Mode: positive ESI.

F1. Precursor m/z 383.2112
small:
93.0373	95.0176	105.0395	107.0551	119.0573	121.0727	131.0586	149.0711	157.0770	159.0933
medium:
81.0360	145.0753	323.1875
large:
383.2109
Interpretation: Unknown. Elutes at 5.3 min.

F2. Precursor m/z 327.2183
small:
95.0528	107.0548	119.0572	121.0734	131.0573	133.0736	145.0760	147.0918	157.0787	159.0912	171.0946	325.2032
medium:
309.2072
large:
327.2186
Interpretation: Losses from the precursor: H2O to 309.2072. Tentative formulas, best first: C19H27N4O+ 0.22. Elutes at 5.3 min.

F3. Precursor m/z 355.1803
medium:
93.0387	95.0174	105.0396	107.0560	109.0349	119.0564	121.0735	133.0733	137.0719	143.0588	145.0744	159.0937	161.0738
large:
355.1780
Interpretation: No annotation. Elutes at 5.3 min.

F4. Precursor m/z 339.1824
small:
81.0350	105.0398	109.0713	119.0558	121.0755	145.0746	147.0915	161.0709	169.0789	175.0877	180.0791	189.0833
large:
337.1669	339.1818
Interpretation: Tentative composition C18H27O6+. May be an in-source fragment. Elutes at 5.5 min.

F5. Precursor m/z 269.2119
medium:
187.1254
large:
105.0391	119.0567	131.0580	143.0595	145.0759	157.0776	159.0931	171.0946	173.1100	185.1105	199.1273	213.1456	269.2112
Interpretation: No annotation. Elutes at 5.4 min.

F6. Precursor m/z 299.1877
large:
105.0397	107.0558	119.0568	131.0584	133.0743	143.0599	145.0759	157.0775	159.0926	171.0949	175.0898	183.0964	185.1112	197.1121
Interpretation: Small ions: 143.0599 C9H7N2+. Elutes at 5.4 min.

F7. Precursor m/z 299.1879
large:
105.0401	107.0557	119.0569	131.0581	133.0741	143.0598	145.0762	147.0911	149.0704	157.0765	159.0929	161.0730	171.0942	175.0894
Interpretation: Small ions: 143.0598 C9H7N2+. Elutes at 5.5 min.

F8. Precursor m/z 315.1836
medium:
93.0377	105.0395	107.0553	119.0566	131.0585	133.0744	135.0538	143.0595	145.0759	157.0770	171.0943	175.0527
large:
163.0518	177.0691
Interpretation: Not annotated. Elutes at 5.1 min.

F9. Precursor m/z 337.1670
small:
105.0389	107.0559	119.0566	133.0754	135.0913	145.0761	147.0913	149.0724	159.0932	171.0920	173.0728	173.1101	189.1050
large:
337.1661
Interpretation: Small ions: 171.0920 C11H11N2+, 135.0913 C8H11N2+. Elutes at 5.1 min.

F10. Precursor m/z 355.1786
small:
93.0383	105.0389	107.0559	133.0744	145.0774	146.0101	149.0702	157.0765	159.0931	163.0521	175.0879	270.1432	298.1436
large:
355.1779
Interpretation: Unassigned. Elutes at 5.2 min.

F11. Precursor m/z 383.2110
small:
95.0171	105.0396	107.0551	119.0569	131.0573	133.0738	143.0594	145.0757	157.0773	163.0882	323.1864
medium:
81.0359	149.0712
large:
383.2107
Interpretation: No annotation. Elutes at 5.3 min.

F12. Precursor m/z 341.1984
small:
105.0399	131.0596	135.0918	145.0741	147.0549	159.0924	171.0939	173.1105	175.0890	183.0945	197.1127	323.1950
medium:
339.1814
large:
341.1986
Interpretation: Small ions: 135.0918 C8H11N2+. Elutes at 5.2 min.

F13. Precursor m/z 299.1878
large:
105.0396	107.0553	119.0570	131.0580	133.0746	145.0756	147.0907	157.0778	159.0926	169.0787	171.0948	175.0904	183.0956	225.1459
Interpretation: Not annotated. Elutes at 5.5 min.

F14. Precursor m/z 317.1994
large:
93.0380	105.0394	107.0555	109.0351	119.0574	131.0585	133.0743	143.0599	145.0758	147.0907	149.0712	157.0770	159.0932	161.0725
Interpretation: Small ions: 143.0599 C9H7N2+. Elutes at 5.2 min.

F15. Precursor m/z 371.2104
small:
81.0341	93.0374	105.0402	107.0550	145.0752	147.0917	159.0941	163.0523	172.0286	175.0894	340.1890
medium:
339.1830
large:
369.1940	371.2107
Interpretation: Losses from the precursor: CH4O to 339.1830. Tentative formulas, best first: C18H32N2O4P+ 0.20. Elutes at 5.2 min.

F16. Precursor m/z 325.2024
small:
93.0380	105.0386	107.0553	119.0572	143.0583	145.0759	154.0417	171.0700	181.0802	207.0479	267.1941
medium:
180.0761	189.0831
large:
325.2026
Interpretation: Unassigned. Elutes at 5.6 min.

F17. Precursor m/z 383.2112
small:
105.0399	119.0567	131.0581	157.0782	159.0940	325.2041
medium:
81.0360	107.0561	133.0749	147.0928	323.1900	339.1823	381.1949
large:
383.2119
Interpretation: Losses from the precursor: C2H4O2 to 323.1900. Elutes at 5.3 min.

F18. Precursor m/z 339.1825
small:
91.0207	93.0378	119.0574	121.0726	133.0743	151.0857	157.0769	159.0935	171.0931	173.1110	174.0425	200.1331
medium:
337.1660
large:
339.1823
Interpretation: No annotation. Elutes at 5.4 min.

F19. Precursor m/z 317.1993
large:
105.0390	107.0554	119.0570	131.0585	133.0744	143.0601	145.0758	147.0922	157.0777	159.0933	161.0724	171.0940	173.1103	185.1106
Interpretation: Small ions: 143.0601 C9H7N2+. Elutes at 5.4 min.

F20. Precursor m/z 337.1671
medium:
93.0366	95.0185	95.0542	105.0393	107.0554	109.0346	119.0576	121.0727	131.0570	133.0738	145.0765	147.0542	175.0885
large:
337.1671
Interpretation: Not annotated. Elutes at 5.2 min.

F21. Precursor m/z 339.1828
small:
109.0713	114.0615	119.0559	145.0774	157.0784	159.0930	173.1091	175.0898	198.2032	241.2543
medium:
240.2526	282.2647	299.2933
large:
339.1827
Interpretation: No annotation. Elutes at 5.6 min.

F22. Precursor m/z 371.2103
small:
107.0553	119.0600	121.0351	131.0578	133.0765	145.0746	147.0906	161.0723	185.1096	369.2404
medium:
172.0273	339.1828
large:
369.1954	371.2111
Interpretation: Losses from the precursor: CH4O to 339.1828. Small ions: 119.0600 C7H7N2+. Elutes at 5.2 min.

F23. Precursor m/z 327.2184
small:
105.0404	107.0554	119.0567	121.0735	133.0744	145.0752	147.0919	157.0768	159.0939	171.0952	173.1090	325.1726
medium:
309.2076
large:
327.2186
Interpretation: Losses from the precursor: H2O to 309.2076. Elutes at 5.3 min.

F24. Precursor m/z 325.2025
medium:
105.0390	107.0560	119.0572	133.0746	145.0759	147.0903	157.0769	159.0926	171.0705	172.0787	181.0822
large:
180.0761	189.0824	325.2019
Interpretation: Not annotated. Elutes at 5.6 min.

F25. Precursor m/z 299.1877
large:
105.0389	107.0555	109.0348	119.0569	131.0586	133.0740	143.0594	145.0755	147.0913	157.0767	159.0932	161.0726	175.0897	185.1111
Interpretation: Unassigned. Elutes at 5.2 min.

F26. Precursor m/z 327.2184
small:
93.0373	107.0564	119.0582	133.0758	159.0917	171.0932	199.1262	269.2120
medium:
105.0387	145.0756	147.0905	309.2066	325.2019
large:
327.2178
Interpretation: Losses from the precursor: H2O to 309.2066. Elutes at 5.4 min.

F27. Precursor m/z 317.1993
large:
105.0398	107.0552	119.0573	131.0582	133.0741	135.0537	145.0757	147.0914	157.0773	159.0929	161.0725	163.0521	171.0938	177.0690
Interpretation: No annotation. Elutes at 5.5 min.

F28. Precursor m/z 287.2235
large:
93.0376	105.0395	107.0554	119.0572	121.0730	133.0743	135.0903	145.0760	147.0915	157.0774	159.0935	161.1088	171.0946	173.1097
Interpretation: No annotation. Elutes at 5.4 min.

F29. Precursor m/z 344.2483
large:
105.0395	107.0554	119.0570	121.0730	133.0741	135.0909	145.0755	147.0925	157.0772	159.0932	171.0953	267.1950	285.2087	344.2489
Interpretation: No confident match or formula. Elutes at 5.6 min.

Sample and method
Species: Sarcophyton glaucum
Instrument: maXis
Preparation in this study: Dried coral extracted with dichloromethane-methanol (1:1); internal standard added; reverse-phase C18 LC, ESI positive, maXis QTOF.
Extract: dichloromethane-methanol (1:1)
Method: C18 reverse phase, ESI positive, maXis
Genotype: clade D
Material: soft coral tissue, dried
Latitude and longitude as deposited: 7.54 N, 134.47 E
Project: Sarcophyton coral samples from Palau
Repository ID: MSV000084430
